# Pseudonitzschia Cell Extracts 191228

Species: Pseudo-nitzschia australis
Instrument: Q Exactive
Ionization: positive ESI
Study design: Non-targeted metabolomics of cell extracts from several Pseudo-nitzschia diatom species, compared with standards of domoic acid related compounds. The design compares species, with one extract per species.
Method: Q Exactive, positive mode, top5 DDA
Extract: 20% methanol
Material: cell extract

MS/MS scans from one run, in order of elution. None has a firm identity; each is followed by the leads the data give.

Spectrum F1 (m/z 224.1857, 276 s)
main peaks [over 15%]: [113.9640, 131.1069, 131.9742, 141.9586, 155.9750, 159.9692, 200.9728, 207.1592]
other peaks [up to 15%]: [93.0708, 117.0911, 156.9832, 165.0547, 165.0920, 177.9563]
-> Likely formula C10H22O4 ([M+NH4]+, ion C10H26NO4+). Some main peaks are unassigned, so the spectrum may be mixed.

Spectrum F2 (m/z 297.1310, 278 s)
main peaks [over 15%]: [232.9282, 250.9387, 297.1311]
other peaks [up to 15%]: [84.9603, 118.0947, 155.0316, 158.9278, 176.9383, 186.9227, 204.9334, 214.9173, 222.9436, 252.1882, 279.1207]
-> Likely inorganic or metal-containing ion. (p = 0.80)

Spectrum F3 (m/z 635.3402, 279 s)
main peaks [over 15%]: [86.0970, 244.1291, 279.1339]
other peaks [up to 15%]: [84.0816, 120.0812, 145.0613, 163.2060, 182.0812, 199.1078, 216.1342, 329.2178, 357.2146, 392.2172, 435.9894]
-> Ion formula probably C30H47N6O9+. (p = 0.84).
Possible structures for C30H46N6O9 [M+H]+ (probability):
  CCC(C)C(NC(=O)C(CC(=O)O)NC(=O)C(N)CCCCN)C(=O)N1CCCC1C(=O)NC(Cc1ccc(O)cc1)C(=O)O 0.12
  CCC(C)C(NC(=O)CNC(C)=O)C(=O)NC(CCC(O)CN)C(=O)N1CCCC1C(=O)NC(Cc1ccc(O)cc1)C(=O)O (in silico) 0.07
  CCC(C)C(N)C(=O)NC(CCCCN)C(=O)NC(CC(=O)O)C(=O)N1CC(O)CC1C(=O)NC(Cc1ccccc1)C(=O)O (in silico) 0.05
  CC(C)C(NC(=O)C(N)CCC(=O)O)C(=O)NC(CCCCN)C(=O)N1CCCC1C(=O)NC(Cc1ccc(O)cc1)C(=O)O (in silico) 0.03
  not listed 0.73
Peak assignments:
  86.0970 C5H12N+
  199.1078 C9H15N2O3+
  244.1291 C10H18N3O4+
  279.1339 C14H19N2O4+
  357.2146 C16H29N4O5+
